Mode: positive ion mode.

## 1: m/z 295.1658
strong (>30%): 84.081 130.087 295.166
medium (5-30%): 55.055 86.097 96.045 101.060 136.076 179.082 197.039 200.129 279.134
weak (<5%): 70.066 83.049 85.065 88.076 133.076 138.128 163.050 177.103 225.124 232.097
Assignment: Likely formula C15H22N2O4 ([M+H]+, ion C15H23N2O4+). A better scan would help confirm this. Elutes at 0.7 min.
Possible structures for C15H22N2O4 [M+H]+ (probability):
  NCCCCC(NC(Cc1ccccc1)C(=O)O)C(=O)O, p=0.14
  CC(O)C(C)C(N)C(=O)NC(Cc1ccccc1)C(=O)O, p=0.03
  none of these, p=0.83
Assigned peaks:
  295.166 precursor
  279.134 C14H19N2O4+ (CH4 lost)
  232.097 C13H14NO3+ (C2H9NO lost)
  225.124 C11H17N2O3+ (C4H6O lost)
  200.129 C10H18NO3+ (C5H5NO lost)
  179.082 C9H11N2O2+
  177.103 C10H13N2O+
  163.050 C8H7N2O2+
  138.128 C9H16N+
  136.076 C8H10NO+
  133.076 C8H9N2+
  130.087 C6H12NO2+
  101.060 C5H9O2+
  96.045 C5H6NO+
  88.076 C4H10NO+
  86.097 C5H12N+
  85.065 C5H9O+
  84.081 C5H10N+
  83.049 C5H7O+
  70.066 C4H8N+
  55.055 C4H7+

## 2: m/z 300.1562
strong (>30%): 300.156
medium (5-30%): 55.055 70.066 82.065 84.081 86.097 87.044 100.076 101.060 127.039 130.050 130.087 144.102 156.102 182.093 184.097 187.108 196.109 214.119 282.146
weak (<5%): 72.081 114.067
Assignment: Tentative composition C13H22N3O5+. A better scan would help confirm this. Elutes at 0.7 min.
Assigned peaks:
  300.156 precursor
  282.146 C13H20N3O4+ (H2O lost)
  214.119 C9H16N3O3+ (C4H6O2 lost)
  196.109 C9H14N3O2+
  187.108 C8H15N2O3+
  184.097 C9H14NO3+
  182.093 C8H12N3O2+
  156.102 C8H14NO2+
  144.102 C7H14NO2+
  130.087 C6H12NO2+
  130.050 C5H8NO3+
  127.039 C6H7O3+
  114.067 C4H8N3O+
  101.060 C5H9O2+
  100.076 C5H10NO+
  87.044 C4H7O2+
  86.097 C5H12N+
  84.081 C5H10N+
  82.065 C5H8N+
  72.081 C4H10N+
  70.066 C4H8N+
  55.055 C4H7+

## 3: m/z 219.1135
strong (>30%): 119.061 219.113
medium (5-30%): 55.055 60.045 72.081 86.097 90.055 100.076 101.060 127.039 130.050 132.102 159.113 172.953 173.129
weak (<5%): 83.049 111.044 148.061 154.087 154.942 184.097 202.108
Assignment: Tentative composition C12H15N2O2+. Elutes at 0.7 min.
Possible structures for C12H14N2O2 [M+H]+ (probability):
  5-(benzimidazol-1-yl)pentanoic acid, O=C(O)CCCCn1cnc2ccccc21, p=0.11
  none of these, p=0.89
Assigned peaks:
  219.113 precursor
  154.087 C8H12NO2+ (C4H3N lost)
  119.061 C7H7N2+
  111.044 C6H7O2+
  101.060 C5H9O2+
  100.076 C5H10NO+
  90.055 C3H8NO2+
  83.049 C5H7O+
  72.081 C4H10N+
  60.045 C2H6NO+
  55.055 C4H7+

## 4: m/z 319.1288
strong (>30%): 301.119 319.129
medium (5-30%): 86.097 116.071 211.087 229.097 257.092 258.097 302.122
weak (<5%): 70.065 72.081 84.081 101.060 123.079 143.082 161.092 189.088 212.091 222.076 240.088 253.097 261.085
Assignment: Likely formula C16H18N2O5 ([M+H]+, ion C16H19N2O5+). A better scan would help confirm this. Elutes at 0.7 min.
Possible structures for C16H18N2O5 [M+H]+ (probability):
  1-(9H-pyrido[3,4-b]indol-1-yl)pentane-1,2,3,4,5-pentol, OCC(O)C(O)C(O)C(O)c1nccc2c1[nH]c1ccccc12 (in silico), p=0.08
  OCc1cc2c([nH]c3ccccc32)c(C(O)C(O)C(O)CO)n1, p=0.04
  1-(1H-perimidin-2-yl)pentane-1,2,3,4,5-pentol, OCC(O)C(O)C(O)C(O)C1=Nc2cccc3cccc(c23)N1, p=0.03
  none of these, p=0.85
Assigned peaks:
  319.129 precursor
  301.119 C16H17N2O4+ (H2O lost)
  257.092 C14H13N2O3+ (C2H6O2 lost)
  240.088 C11H14NO5+ (C5H5N lost)
  229.097 C13H13N2O2+ (C3H6O3 lost)
  211.087 C13H11N2O+
  116.071 C5H10NO2+
  86.097 C5H12N+
  72.081 C4H10N+

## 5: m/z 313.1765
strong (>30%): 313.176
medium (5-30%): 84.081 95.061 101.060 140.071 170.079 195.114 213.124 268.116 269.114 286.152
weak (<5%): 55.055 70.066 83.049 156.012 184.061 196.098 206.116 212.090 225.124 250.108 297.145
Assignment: Likely formula C15H24N2O5 ([M+H]+, ion C15H25N2O5+). A better scan would help confirm this. Elutes at 0.7 min.
Assigned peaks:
  313.176 precursor
  297.145 C14H21N2O5+ (CH4 lost)
  286.152 C13H22N2O5+•
  269.114 C12H17N2O5+ (C3H8 lost)
  250.108 C13H16NO4+ (C2H9NO lost)
  225.124 C11H17N2O3+ (C4H8O2 lost)
  213.124 C10H17N2O3+
  196.098 C10H14NO3+
  195.114 C10H15N2O2+
  184.061 C8H10NO4+
  140.071 C7H10NO2+
  101.060 C5H9O2+
  95.061 C5H7N2+
  84.081 C5H10N+
  83.049 C5H7O+
  70.066 C4H8N+
  55.055 C4H7+

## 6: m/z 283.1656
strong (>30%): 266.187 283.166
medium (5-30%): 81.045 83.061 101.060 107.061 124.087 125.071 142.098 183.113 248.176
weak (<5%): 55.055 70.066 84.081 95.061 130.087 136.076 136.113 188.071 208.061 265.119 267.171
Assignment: Tentative composition C14H23N2O4+. Another ion of the same compound would help confirm this. Elutes at 0.7 min.

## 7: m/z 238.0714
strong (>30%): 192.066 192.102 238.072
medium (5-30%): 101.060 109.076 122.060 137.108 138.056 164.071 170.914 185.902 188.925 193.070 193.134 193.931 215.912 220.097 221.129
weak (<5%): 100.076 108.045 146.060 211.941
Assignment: Likely formula C11H11NO5 ([M+H]+, ion C11H12NO5+). Elutes at 0.7 min.
Assigned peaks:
  238.072 precursor
  192.066 C10H10NO3+ (CH2O2 lost)
  164.071 C9H10NO2+ (C2H2O3 lost)
  146.060 C9H8NO+ (C2H4O4 lost)
  138.056 C7H8NO2+
  122.060 C7H8NO+
  108.045 C6H6NO+
  101.060 C5H9O2+

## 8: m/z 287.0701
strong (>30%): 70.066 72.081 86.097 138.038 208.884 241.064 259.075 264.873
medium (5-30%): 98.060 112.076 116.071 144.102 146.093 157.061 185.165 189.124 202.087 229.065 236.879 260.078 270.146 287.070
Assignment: Likely formula C11H14N2O5S ([M+H]+, ion C11H15N2O5S+). A better scan would help confirm this. Elutes at 0.7 min.
Assigned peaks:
  287.070 precursor
  259.075 C10H15N2O4S+ (CO lost)
  241.064 C10H13N2O3S+ (CH2O2 lost)
  229.065 C9H13N2O3S+ (C2H2O2 lost)
  157.061 C6H9N2O3+
  138.038 C7H8NS+
  116.071 C5H10NO2+
  112.076 C6H10NO+
  98.060 C5H8NO+
  86.097 C5H12N+
  72.081 C4H10N+
  70.066 C4H8N+

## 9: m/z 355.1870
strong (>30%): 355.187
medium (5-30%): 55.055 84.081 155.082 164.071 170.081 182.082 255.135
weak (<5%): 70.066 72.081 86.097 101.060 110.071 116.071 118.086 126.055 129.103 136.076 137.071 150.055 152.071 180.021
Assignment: Tentative composition C17H27N2O6+. Elutes at 0.7 min.
Assigned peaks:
  355.187 precursor
  255.135 C12H19N2O4+
  182.082 C9H12NO3+
  170.081 C8H12NO3+
  164.071 C9H10NO2+
  155.082 C7H11N2O2+
  152.071 C8H10NO2+
  150.055 C8H8NO2+
  137.071 C7H9N2O+
  136.076 C8H10NO+
  129.103 C6H13N2O+
  126.055 C6H8NO2+
  118.086 C5H12NO2+
  116.071 C5H10NO2+
  101.060 C5H9O2+
  86.097 C5H12N+
  84.081 C5H10N+
  72.081 C4H10N+
  70.066 C4H8N+
  55.055 C4H7+

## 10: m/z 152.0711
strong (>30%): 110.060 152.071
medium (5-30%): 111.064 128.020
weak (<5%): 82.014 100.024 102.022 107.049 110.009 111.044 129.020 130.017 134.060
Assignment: Likely Acetaminophen, CC(=O)Nc1ccc(O)cc1 or a close isomer (C8H9NO2, [M+H]+). Class: Phenols. Elutes at 0.8 min.
Possible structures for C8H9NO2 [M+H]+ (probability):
  Acetaminophen, CC(=O)Nc1ccc(O)cc1, p=0.47
  none of these, p=0.53
Assigned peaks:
  152.071 precursor
  110.060 C6H8NO+ (C2H2O lost)

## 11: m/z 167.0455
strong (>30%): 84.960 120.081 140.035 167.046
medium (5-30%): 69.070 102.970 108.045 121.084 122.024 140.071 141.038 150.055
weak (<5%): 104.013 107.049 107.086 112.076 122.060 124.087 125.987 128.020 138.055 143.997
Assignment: Likely formula C7H6N2O3 ([M+H]+, ion C7H7N2O3+). Elutes at 0.8 min.

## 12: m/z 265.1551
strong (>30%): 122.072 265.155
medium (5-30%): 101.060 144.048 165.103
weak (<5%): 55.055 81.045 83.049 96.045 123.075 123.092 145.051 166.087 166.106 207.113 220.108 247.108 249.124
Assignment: The ion is C14H21N2O3+. A better scan would help confirm this. Elutes at 0.8 min.

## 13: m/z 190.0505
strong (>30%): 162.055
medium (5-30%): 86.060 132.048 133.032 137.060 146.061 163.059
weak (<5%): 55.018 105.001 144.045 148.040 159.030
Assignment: [M+H]+ of C10H7NO3; best candidate, uncertain: Kynurenic acid, O=C(O)c1cc(=O)c2ccccc2[nH]1. Class: Quinolines and derivatives. Elutes at 0.8 min.
Possible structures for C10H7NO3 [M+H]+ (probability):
  Kynurenic acid, O=C(O)c1cc(=O)c2ccccc2[nH]1, p=0.57
  8-hydroxy-2-quinolinecarboxylic acid, O=C(O)c1ccc2cccc(O)c2n1, p=0.05
  none of these, p=0.38
Assigned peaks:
  162.055 C9H8NO2+ (CO lost)
  146.061 C9H8NO+ (CO2 lost)

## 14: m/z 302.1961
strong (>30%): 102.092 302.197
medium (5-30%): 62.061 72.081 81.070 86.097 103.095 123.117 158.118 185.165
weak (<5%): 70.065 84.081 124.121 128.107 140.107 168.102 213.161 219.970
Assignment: [M+H]+ of C15H27NO5; best candidate, uncertain: CC1(C)CC(OC(=O)CCC(=O)O)CC(C)(C)N1CCO. Elutes at 0.8 min.
Possible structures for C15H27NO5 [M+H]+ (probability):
  CC1(C)CC(OC(=O)CCC(=O)O)CC(C)(C)N1CCO, p=0.63
  CC1(C)CC(O)CC(C)(C)N1CCOC(=O)CCC(=O)O, p=0.05
  CCON1C(C)(C)CC(OC(=O)CCC(=O)O)CC1(C)C, p=0.04
  CC(O)N1C(C)(C)CC(OC(=O)CCC(=O)O)CC1(C)C, p=0.03
  none of these, p=0.25
Assigned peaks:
  302.197 precursor
  158.118 C8H16NO2+
  128.107 C7H14NO+
  123.117 C9H15+
  102.092 C5H12NO+
  86.097 C5H12N+
  84.081 C5H10N+
  81.070 C6H9+
  72.081 C4H10N+
  62.061 C2H8NO+

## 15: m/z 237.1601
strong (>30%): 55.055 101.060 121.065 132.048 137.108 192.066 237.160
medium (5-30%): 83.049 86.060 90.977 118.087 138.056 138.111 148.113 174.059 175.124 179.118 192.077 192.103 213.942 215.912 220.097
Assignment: Tentative composition C13H21N2O2+. Elutes at 0.8 min.
Assigned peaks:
  237.160 precursor
  192.103 C11H14NO2+ (C2H7N lost)
  179.118 C10H15N2O+ (C3H6O lost)
  175.124 C11H15N2+ (C2H6O2 lost)
  148.113 C10H14N+ (C3H7NO2 lost)
  138.056 C7H8NO2+ (C6H13N lost)
  137.108 C8H13N2+
  121.065 C8H9O+
  118.087 C5H12NO2+
  101.060 C5H9O2+
  86.060 C4H8NO+
  83.049 C5H7O+
  55.055 C4H7+

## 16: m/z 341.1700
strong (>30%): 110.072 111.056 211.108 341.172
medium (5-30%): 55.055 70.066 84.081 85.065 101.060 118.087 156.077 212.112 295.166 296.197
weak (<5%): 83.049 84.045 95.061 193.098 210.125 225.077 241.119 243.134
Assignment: Mass differences fit CH2O2 to 295.166. Small ions: 156.077 C6H10N3O2+, 118.087 C5H12NO2+, 111.056 C5H7N2O+, 110.072 C5H8N3+, 101.060 C5H9O2+, 95.061 C5H7N2+, 85.065 C5H9O+, 84.081 C5H10N+, 84.045 C4H6NO+, 83.049 C5H7O+, 70.066 C4H8N+, 55.055 C4H7+. Formula: undetermined. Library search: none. Elutes at 0.8 min.

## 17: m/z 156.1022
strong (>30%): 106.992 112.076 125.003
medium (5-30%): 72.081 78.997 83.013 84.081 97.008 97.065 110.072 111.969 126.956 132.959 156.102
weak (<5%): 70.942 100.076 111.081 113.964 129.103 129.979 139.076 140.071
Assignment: The ion is C8H14NO2+. Elutes at 0.8 min.

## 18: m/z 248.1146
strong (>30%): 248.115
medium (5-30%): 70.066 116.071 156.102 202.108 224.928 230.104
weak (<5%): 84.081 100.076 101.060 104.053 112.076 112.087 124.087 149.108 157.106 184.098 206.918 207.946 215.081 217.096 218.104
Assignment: Tentative composition C11H14N5O2+. Elutes at 0.8 min.
Assigned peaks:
  248.115 precursor
  230.104 C11H12N5O+ (H2O lost)
  218.104 C10H12N5O+ (CH2O lost)
  215.081 C10H9N5O+•
  202.108 C10H12N5+ (CH2O2 lost)
  149.108 C9H13N2+ (C2HN3O2 lost)
  124.087 C6H10N3+
  116.071 C5H10NO2+
  112.087 C5H10N3+
  112.076 C6H10NO+
  101.060 C5H9O2+
  100.076 C5H10NO+
  84.081 C5H10N+
  70.066 C4H8N+

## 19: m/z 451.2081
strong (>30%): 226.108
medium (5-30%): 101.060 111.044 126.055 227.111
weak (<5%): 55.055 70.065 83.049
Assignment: Possibly a dimer of the ion at 226.108. Small ions: 126.055 C6H8NO2+, 111.044 C6H7O2+, 101.060 C5H9O2+. Candidate ion formulas, none certain: C22H31N2O8+ (69% of fragment height). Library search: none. Elutes at 0.8 min.

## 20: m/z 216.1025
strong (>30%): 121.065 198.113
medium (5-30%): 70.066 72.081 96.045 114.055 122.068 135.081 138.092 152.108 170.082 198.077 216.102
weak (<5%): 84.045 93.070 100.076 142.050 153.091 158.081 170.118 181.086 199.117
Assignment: Tentative composition C13H14NO2+. Elutes at 0.9 min.
Assigned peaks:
  216.102 precursor
  135.081 C9H11O+ (C4H3NO lost)
  121.065 C8H9O+ (C5H5NO lost)
  114.055 C5H8NO2+
  100.076 C5H10NO+
  96.045 C5H6NO+
  93.070 C7H9+
  70.066 C4H8N+

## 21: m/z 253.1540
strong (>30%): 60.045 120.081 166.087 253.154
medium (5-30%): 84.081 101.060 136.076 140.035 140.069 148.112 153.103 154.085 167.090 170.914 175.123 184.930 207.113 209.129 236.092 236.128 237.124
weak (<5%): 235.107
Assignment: Mass differences fit NH3 to 236.128, C2H6O to 207.113. Small ions: 166.087 C9H12NO2+, 153.103 C8H13N2O+, 148.112 C10H14N+, 140.035 C6H6NO3+, 136.076 C8H10NO+, 120.081 C8H10N+, 101.060 C5H9O2+, 84.081 C5H10N+, 60.045 C2H6NO+. Formula: undetermined. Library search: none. Elutes at 0.9 min.

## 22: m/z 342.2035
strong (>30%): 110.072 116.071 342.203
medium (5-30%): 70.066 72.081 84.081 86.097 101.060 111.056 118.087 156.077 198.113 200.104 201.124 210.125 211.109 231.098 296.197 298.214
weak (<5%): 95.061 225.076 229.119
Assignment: Likely formula C16H27N3O5 ([M+H]+, ion C16H28N3O5+). Elutes at 0.9 min.
Assigned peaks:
  342.203 precursor
  298.214 C15H28N3O3+ (CO2 lost)
  296.197 C15H26N3O3+ (CH2O2 lost)
  231.098 C9H15N2O5+
  229.119 C10H17N2O4+
  225.076 C11H13O5+
  211.109 C10H15N2O3+
  210.125 C10H16N3O2+
  201.124 C9H17N2O3+
  200.104 C8H14N3O3+
  198.113 C10H16NO3+
  156.077 C6H10N3O2+
  118.087 C5H12NO2+
  116.071 C5H10NO2+
  111.056 C5H7N2O+
  110.072 C5H8N3+
  101.060 C5H9O2+
  95.061 C5H7N2+
  86.097 C5H12N+
  84.081 C5H10N+
  72.081 C4H10N+
  70.066 C4H8N+

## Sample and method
Species: Homo sapiens
Instrument: Q Exactive
Study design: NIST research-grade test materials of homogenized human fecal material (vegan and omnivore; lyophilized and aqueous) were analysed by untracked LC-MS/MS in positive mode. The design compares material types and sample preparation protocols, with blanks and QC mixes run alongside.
Run details: material form: aqueous; extract: methanol-water (1:1); treatment: vegan diet; method: Q Exactive, C18 reverse phase, positive mode; material: feces
Dataset: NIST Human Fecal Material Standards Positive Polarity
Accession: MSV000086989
